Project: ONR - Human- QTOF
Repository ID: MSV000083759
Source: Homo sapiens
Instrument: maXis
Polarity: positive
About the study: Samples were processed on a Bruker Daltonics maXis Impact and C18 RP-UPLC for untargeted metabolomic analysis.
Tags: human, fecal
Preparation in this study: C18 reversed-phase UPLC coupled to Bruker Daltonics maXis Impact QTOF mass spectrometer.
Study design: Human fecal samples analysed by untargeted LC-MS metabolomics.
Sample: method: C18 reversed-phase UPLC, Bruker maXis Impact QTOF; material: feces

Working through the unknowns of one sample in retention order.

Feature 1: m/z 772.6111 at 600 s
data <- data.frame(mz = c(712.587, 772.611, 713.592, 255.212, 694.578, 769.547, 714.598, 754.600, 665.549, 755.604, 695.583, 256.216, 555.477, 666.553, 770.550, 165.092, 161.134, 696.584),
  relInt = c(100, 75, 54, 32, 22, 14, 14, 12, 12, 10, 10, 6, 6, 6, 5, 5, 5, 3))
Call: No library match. No formula scored well. Neutral losses: H2O to 754.600, C2H4O2 to 712.587.

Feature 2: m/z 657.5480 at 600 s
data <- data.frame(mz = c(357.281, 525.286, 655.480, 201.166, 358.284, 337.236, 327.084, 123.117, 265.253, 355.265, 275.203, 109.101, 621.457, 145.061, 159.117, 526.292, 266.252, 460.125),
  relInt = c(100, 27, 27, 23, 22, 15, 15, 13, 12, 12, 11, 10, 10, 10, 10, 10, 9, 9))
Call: Tentative composition C42H73O5+. Another ion of the same compound would help confirm this.

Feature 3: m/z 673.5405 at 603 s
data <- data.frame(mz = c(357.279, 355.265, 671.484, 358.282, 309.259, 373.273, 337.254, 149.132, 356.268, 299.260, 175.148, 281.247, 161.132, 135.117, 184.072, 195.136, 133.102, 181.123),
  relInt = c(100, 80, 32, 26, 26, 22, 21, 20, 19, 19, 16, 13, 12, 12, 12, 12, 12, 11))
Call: Tentative composition C42H73O6+. Estimated probability 0.55.
Assigned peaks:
133.102: C10H13+
135.117: C10H15+
149.132: C11H17+
161.132: C12H17+
175.148: C13H19+
181.123: C11H17O2+
281.247: C18H33O2+
299.260: C18H35O3+
309.259: C23H33+
337.254: C24H33O+
355.265: C24H35O2+
357.279: C24H37O2+
373.273: C24H37O3+
Ranked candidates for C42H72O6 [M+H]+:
CCCCCCC(O)CC=CCCCCCCCC(=O)OC1CCC2(C)C(CCC3C2CC(O)C2(C)C(C(C)CCC(=O)O)CCC32)C1 (in silico): 0.07
CCCCCCC(O)CC=CCCCCCCCC(=O)OC1CCC2(C)C(C1)CC(O)C1C2CCC2(C)C(C(C)CCC(=O)O)CCC12 (in silico): 0.04
none of these: 0.89

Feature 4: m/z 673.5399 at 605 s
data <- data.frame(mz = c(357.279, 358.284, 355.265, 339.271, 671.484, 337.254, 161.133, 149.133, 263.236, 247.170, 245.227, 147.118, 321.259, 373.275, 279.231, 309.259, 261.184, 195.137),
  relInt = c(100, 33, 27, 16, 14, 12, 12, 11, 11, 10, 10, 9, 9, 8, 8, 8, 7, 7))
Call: Tentative composition C42H73O6+. Estimated probability 0.55.
Assigned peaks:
147.118: C11H15+
149.133: C11H17+
161.133: C12H17+
245.227: C18H29+
247.170: C16H23O2+
261.184: C17H25O2+
263.236: C18H31O+
309.259: C23H33+
321.259: C24H33+
337.254: C24H33O+
355.265: C24H35O2+
357.279: C24H37O2+
373.275: C24H37O3+
Ranked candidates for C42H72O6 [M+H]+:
CCCCCCC(O)CC=CCCCCCCCC(=O)OC1CCC2(C)C(CCC3C2CC(O)C2(C)C(C(C)CCC(=O)O)CCC32)C1 (in silico): 0.07
CCCCCCC(O)CC=CCCCCCCCC(=O)OC1CCC2(C)C(C1)CC(O)C1C2CCC2(C)C(C(C)CCC(=O)O)CCC12 (in silico): 0.04
none of these: 0.89

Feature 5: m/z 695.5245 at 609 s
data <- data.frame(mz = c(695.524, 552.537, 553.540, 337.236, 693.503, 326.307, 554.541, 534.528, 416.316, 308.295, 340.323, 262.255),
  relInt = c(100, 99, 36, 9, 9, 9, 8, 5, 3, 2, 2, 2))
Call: The ion is C42H72NaO6+. Another ion of the same compound would help confirm this. Much of the strong signal is not assigned to this ion.

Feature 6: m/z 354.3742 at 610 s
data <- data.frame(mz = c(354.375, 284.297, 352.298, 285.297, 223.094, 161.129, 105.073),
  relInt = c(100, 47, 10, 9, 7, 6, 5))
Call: Tentative composition C23H48NO+.

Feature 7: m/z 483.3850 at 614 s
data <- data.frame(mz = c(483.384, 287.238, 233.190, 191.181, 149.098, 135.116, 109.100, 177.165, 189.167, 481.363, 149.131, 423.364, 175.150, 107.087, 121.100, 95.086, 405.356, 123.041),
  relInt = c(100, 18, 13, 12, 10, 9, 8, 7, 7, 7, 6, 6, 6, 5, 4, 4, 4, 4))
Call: Tentative composition C32H51O3+. The call may need more than this one scan. Estimated probability 0.63.
Assigned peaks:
95.086: C7H11+
107.087: C8H11+
121.100: C9H13+
135.116: C10H15+
177.165: C13H21+
233.190: C16H25O+
287.238: C20H31O+
423.364: C30H47O+
483.384: precursor

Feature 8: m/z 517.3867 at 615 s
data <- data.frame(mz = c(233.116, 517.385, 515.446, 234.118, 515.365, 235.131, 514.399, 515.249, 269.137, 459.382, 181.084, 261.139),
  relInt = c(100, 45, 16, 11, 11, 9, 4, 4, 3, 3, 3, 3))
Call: C30H54NaO5+; most likely C30H54O5 as [M+Na]+. No structure assigned. Estimated probability 0.86.
Assigned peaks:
233.116: C12H18NaO3+
235.131: C12H20NaO3+
517.385: precursor

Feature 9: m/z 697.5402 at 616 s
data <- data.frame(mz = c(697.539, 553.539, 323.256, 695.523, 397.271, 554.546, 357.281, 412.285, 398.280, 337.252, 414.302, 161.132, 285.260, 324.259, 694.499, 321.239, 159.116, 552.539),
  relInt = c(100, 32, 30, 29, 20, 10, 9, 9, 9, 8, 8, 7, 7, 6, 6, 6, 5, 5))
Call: Tentative composition C42H74NaO6+. Estimated probability 0.64.
Assigned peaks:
161.132: C12H17+
321.239: C18H34NaO3+
323.256: C18H36NaO3+
357.281: C24H37O2+
397.271: C24H38NaO3+
398.280: C24H39NaO3+•
697.539: precursor
Ranked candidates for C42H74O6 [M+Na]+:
CCCCCCC(O)CCCCCCCCCCC(=O)OC1CCC2(C)C(CCC3C2CC(O)C2(C)C(C(C)CCC(=O)O)CCC32)C1 (in silico): 0.09
CCCCCCC(O)CCCCCCCCCCC(=O)OC1CCC2(C)C(C1)CC(O)C1C2CCC2(C)C(C(C)CCC(=O)O)CCC12 (in silico): 0.06
none of these: 0.85

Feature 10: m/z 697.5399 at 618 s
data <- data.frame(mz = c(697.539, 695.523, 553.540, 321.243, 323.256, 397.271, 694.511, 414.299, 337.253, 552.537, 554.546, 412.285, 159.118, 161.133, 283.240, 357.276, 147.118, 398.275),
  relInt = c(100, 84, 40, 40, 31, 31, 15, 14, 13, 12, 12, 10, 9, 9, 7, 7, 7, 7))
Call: Tentative composition C42H74NaO6+. A better scan would help confirm this.

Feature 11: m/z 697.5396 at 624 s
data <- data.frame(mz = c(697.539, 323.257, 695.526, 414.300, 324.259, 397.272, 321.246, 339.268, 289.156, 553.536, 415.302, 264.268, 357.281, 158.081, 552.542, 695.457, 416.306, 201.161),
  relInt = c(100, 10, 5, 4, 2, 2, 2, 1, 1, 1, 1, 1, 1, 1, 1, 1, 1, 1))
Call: Tentative composition C42H74NaO6+. Estimated probability 0.54.
Assigned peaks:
339.268: C24H35O+
397.272: C24H38NaO3+
553.536: C39H69O+
697.539: precursor
Ranked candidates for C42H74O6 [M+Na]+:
CCCCCCC(O)CCCCCCCCCCC(=O)OC1CCC2(C)C(CCC3C2CC(O)C2(C)C(C(C)CCC(=O)O)CCC32)C1 (in silico): 0.11
none of these: 0.89

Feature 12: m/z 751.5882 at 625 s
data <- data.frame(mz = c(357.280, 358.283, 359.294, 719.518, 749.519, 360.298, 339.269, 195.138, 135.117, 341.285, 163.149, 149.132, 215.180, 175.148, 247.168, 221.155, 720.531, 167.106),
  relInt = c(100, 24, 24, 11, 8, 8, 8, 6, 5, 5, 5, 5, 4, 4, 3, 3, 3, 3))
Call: Tentatively CC(CCC(=O)O)C1CCC2C3CCC4CC(OC(=O)CCC(C)C5CCC6C7CCC8CC(O)CCC8(C)C7CC(O)C56C)CCC4(C)C3CCC12C or a related isomer (C48H78O6, [M+H]+). Likely class: Steroids and steroid derivatives. Estimated probability 0.51.
Assigned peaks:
135.117: C10H15+
149.132: C11H17+
175.148: C13H19+
195.138: C12H19O2+
215.180: C16H23+
339.269: C24H35O+
341.285: C24H37O+
357.280: C24H37O2+
359.294: C24H39O2+
Ranked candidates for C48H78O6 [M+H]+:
CC(CCC(=O)O)C1CCC2C3CCC4CC(OC(=O)CCC(C)C5CCC6C7CC(O)C8CC(O)CCC8(C)C7CCC56C)CCC4(C)C3CCC12C: 0.12
CC(CCC(=O)OC1CCC2(C)C(CCC3C2CC(O)C2(C)C(C(C)CCC(=O)O)CCC32)C1)C1CCC2C3CCC4CC(O)CCC4(C)C3CCC12C: 0.09
CC(CCC(=O)O)C1CCC2C3CCC4CC(OC(=O)CCC(C)C5CCC6C7CCC8CC(O)CCC8(C)C7CC(O)C56C)CCC4(C)C3CCC12C: 0.08
CC(CCC(=O)OC1CCC2(C)C(C1)CC(O)C1C2CCC2(C)C(C(C)CCC(=O)O)CCC12)C1CCC2C3CCC4CC(O)CCC4(C)C3CCC12C (in silico): 0.06
CC(CCC(=O)O)C1CCC2C3CCC4CC(OC(=O)CCC(C)C5CCC6C7C(O)CC8CC(O)CCC8(C)C7CCC56C)CCC4(C)C3CCC12C: 0.05
none of these: 0.60

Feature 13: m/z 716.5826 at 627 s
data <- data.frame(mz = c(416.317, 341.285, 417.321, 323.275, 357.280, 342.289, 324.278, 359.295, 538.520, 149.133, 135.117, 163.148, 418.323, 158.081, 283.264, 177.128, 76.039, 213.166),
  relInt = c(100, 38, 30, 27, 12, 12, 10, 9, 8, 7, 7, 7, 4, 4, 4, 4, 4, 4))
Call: Tentative composition C44H78NO6+. Estimated probability 0.64.
Assigned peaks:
135.117: C10H15+
149.133: C11H17+
158.081: C7H12NO3+
163.148: C12H19+
323.275: C24H35+
341.285: C24H37O+
357.280: C24H37O2+
359.295: C24H39O2+
416.317: C26H42NO3+
538.520: C34H68NO3+
Ranked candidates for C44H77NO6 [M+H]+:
CCCCCCC(O)CCCCCCCCCCC(=O)OC1CCC2(C)C(CCC3C2CCC2(C)C(C(C)CCC(=O)NCC(=O)O)CCC32)C1 (in silico): 0.18
none of these: 0.82

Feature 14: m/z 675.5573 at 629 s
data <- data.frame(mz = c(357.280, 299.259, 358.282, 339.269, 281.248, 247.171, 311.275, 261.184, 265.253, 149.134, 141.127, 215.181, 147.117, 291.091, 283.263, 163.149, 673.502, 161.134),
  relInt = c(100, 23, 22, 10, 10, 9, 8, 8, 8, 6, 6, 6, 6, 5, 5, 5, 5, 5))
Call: C42H75O6+; most likely C42H74O6 as [M+H]+. No structure assigned. Likely class: Steroids and steroid derivatives. Estimated probability 0.86.
Assigned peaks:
141.127: C9H17O+
147.117: C11H15+
247.171: C16H23O2+
261.184: C17H25O2+
265.253: C18H33O+
281.248: C18H33O2+
283.263: C18H35O2+
299.259: C18H35O3+
339.269: C24H35O+
357.280: C24H37O2+
Ranked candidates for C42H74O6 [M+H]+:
CCCCCCC(O)CCCCCCCCCCC(=O)OC1CCC2(C)C(CCC3C2CC(O)C2(C)C(C(C)CCC(=O)O)CCC32)C1 (in silico): 0.08
CCCCCCC(O)CCCCCCCCCCC(=O)OC1CCC2(C)C(C1)CC(O)C1C2CCC2(C)C(C(C)CCC(=O)O)CCC12 (in silico): 0.06
none of these: 0.86

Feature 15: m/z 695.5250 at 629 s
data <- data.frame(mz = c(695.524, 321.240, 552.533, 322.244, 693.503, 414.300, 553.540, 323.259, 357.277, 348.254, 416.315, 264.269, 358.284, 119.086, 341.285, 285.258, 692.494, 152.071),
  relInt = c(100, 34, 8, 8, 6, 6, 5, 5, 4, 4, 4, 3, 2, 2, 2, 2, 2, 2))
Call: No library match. No formula scored well. Low-mass fragments fit 152.071 C8H10NO2+, 119.086 C9H11+.

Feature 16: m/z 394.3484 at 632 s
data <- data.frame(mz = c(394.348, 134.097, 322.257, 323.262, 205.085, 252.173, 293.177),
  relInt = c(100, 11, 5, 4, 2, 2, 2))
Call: [M+H]+ of C28H43N, probably DODPA, CC(C)(C)CC(C)(C)c1ccc(Nc2ccc(C(C)(C)CC(C)(C)C)cc2)cc1. A better scan would help confirm this. Estimated probability 0.71.
Assigned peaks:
134.097: C9H12N+
323.262: C23H33N+•
394.348: precursor
Ranked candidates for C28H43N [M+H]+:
DODPA, CC(C)(C)CC(C)(C)c1ccc(Nc2ccc(C(C)(C)CC(C)(C)C)cc2)cc1: 0.71
none of these: 0.29

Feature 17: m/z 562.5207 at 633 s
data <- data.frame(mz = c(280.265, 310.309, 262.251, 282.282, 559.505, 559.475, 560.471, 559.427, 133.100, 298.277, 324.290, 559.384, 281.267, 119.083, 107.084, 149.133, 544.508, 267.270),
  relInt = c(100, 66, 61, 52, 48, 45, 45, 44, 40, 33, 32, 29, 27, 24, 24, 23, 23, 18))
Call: The ion is C36H68NO3+.

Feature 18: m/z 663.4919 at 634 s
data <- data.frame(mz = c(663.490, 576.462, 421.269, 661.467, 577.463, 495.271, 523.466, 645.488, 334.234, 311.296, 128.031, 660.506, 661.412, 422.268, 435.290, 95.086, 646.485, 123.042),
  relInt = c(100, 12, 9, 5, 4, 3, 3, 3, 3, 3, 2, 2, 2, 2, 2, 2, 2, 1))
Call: C36H68N2NaO7+; most likely C36H68N2O7 as [M+Na]+. No structure assigned. A better scan would help confirm this. Estimated probability 0.75.
Assigned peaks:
95.086: C7H11+
123.042: C5H8NaO2+
128.031: C3H7NNaO3+
311.296: C20H39O2+
421.269: C21H38N2NaO5+
663.490: precursor
Ranked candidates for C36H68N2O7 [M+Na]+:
CC(C)CCCCCCCCCCCC(=O)OC(CCCCCCCCCCC(C)C)CC(=O)NCC(=O)NC(CO)C(=O)O: 0.27
NAGlySer 15:0/16:0, CCCCCCCCCCCCCCC(=O)OC(CCCCCCCC)CCCCCCC(=O)NCC(=O)NC(CO)C(=O)O: 0.04
Topostin D (D640), CCCCCCCCCCCCCC(CC(=O)NCC(=O)NC(CO)C(=O)O)OC(=O)CCCCCCCCCCCC(C)C: 0.04
none of these: 0.65

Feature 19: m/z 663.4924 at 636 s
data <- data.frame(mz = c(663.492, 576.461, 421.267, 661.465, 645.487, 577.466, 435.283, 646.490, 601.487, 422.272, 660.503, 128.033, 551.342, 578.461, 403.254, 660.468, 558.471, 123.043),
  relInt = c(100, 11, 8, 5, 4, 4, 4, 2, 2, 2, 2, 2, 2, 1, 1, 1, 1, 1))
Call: Tentatively Topostin D (D640), CCCCCCCCCCCCCC(CC(=O)NCC(=O)NC(CO)C(=O)O)OC(=O)CCCCCCCCCCCC(C)C or a related isomer (C36H68N2O7, [M+Na]+). Likely class: Carboxylic acids and derivatives. Estimated probability 0.52.
Assigned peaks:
123.043: C7H7O2+
128.033: C5H6NO3+
421.267: C21H38N2NaO5+
435.283: C22H40N2NaO5+
663.492: precursor
Ranked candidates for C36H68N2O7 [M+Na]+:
CC(C)CCCCCCCCCCCC(=O)OC(CCCCCCCCCCC(C)C)CC(=O)NCC(=O)NC(CO)C(=O)O: 0.30
Topostin D (D640), CCCCCCCCCCCCCC(CC(=O)NCC(=O)NC(CO)C(=O)O)OC(=O)CCCCCCCCCCCC(C)C: 0.11
NAGlySer 15:0/16:0, CCCCCCCCCCCCCCC(=O)OC(CCCCCCCC)CCCCCCC(=O)NCC(=O)NC(CO)C(=O)O: 0.04
CC(C)CCCCCCCCCCCC(CC(=O)NCC(=O)NC(CO)C(=O)O)OC(=O)CCCCCCCCCCC(C)C (in silico): 0.03
none of these: 0.52

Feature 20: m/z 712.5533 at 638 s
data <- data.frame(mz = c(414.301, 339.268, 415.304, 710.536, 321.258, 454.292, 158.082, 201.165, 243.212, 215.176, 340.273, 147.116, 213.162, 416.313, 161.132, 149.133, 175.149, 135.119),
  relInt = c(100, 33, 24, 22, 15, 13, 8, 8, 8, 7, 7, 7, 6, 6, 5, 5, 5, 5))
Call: Tentatively CCCCCC=CCC=CCCCCCCCC(=O)OC1CCC2(C)C(CCC3C2CC(O)C2(C)C(C(C)CCC(=O)NCC(=O)O)CCC32)C1 or a related isomer (C44H73NO6, [M+H]+). Likely class: Steroids and steroid derivatives. Estimated probability 0.58.
Assigned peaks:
149.133: C11H17+
161.132: C12H17+
243.212: C18H27+
321.258: C24H33+
339.268: C24H35O+
414.301: C26H40NO3+
Ranked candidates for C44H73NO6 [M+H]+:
CCCCCC=CCC=CCCCCCCCC(=O)OC1CCC2(C)C(CCC3C2CC(O)C2(C)C(C(C)CCC(=O)NCC(=O)O)CCC32)C1: 0.58
none of these: 0.42

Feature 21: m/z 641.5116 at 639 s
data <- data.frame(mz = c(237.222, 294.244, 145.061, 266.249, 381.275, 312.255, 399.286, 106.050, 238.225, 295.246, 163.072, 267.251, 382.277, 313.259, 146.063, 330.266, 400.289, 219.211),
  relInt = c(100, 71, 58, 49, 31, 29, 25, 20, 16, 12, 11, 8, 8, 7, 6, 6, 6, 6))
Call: C36H69N2O7+; most likely C36H68N2O7 as [M+H]+. No structure assigned. Likely class: Carboxylic acids and derivatives. Estimated probability 1.00.
Assigned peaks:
106.050: C3H8NO3+
145.061: C5H9N2O3+
163.072: C5H11N2O4+
219.211: C16H27+
237.222: C16H29O+
266.249: C17H32NO+
294.244: C18H32NO2+
312.255: C18H34NO3+
381.275: C21H37N2O4+
399.286: C21H39N2O5+
Ranked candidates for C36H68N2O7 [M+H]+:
Topostin D (D640), CCCCCCCCCCCCCC(CC(=O)NCC(=O)NC(CO)C(=O)O)OC(=O)CCCCCCCCCCCC(C)C: 0.21
CC(C)CCCCCCCCCCCC(=O)OC(CCCCCCCCCCC(C)C)CC(=O)NCC(=O)NC(CO)C(=O)O: 0.20
NAGlySer 15:0/16:0, CCCCCCCCCCCCCCC(=O)OC(CCCCCCCC)CCCCCCC(=O)NCC(=O)NC(CO)C(=O)O: 0.13
none of these: 0.46

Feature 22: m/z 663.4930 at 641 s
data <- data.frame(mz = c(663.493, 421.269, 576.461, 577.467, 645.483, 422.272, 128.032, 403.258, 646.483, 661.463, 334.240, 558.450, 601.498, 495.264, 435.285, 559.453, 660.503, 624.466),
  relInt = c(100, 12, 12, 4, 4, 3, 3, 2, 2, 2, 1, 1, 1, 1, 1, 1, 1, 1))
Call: Tentatively Topostin D (D640), CCCCCCCCCCCCCC(CC(=O)NCC(=O)NC(CO)C(=O)O)OC(=O)CCCCCCCCCCCC(C)C or a related isomer (C36H68N2O7, [M+Na]+). Likely class: Carboxylic acids and derivatives. Estimated probability 0.52.
Assigned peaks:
128.032: C3H7NNaO3+
334.240: C20H32NO3+
403.258: C21H36N2NaO4+
421.269: C21H38N2NaO5+
435.285: C22H40N2NaO5+
645.483: C36H66N2NaO6+
663.493: precursor
Ranked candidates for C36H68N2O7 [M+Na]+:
CC(C)CCCCCCCCCCCC(=O)OC(CCCCCCCCCCC(C)C)CC(=O)NCC(=O)NC(CO)C(=O)O: 0.30
Topostin D (D640), CCCCCCCCCCCCCC(CC(=O)NCC(=O)NC(CO)C(=O)O)OC(=O)CCCCCCCCCCCC(C)C: 0.11
NAGlySer 15:0/16:0, CCCCCCCCCCCCCCC(=O)OC(CCCCCCCC)CCCCCCC(=O)NCC(=O)NC(CO)C(=O)O: 0.04
CC(C)CCCCCCCCCCCC(CC(=O)NCC(=O)NC(CO)C(=O)O)OC(=O)CCCCCCCCCCC(C)C (in silico): 0.03
none of these: 0.52

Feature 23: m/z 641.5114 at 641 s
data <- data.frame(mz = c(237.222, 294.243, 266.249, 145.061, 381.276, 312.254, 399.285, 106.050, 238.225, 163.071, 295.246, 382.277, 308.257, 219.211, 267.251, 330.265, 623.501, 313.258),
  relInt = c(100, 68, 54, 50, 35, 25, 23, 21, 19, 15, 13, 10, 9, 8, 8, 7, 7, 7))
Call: C36H69N2O7+; most likely C36H68N2O7 as [M+H]+. No structure assigned. Likely class: Carboxylic acids and derivatives. Estimated probability 1.00.
Assigned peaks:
106.050: C3H8NO3+
145.061: C5H9N2O3+
163.071: C5H11N2O4+
219.211: C16H27+
237.222: C16H29O+
266.249: C17H32NO+
294.243: C18H32NO2+
308.257: C19H34NO2+
312.254: C18H34NO3+
330.265: C18H36NO4+
381.276: C21H37N2O4+
399.285: C21H39N2O5+
623.501: C36H67N2O6+
Ranked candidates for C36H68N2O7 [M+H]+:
Topostin D (D640), CCCCCCCCCCCCCC(CC(=O)NCC(=O)NC(CO)C(=O)O)OC(=O)CCCCCCCCCCCC(C)C: 0.21
CC(C)CCCCCCCCCCCC(=O)OC(CCCCCCCCCCC(C)C)CC(=O)NCC(=O)NC(CO)C(=O)O: 0.20
NAGlySer 15:0/16:0, CCCCCCCCCCCCCCC(=O)OC(CCCCCCCC)CCCCCCC(=O)NCC(=O)NC(CO)C(=O)O: 0.13
none of these: 0.46

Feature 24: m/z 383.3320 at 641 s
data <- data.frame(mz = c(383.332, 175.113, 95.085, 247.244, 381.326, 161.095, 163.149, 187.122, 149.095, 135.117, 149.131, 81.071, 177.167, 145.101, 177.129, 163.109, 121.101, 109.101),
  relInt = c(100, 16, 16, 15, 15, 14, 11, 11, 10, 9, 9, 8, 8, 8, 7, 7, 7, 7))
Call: The ion is C27H43O+. A better scan would help confirm this.

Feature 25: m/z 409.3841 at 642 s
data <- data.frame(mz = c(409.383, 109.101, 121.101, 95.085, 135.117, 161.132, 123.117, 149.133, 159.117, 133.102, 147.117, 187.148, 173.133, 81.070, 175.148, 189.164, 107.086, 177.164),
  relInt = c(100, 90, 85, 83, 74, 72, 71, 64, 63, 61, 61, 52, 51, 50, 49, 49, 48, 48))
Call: The ion is C30H49+. A better scan would help confirm this. Estimated probability 0.98.
Assigned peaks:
81.070: C6H9+
95.085: C7H11+
107.086: C8H11+
109.101: C8H13+
121.101: C9H13+
123.117: C9H15+
133.102: C10H13+
135.117: C10H15+
147.117: C11H15+
149.133: C11H17+
159.117: C12H15+
161.132: C12H17+
173.133: C13H17+
175.148: C13H19+
177.164: C13H21+
187.148: C14H19+
189.164: C14H21+
409.383: precursor
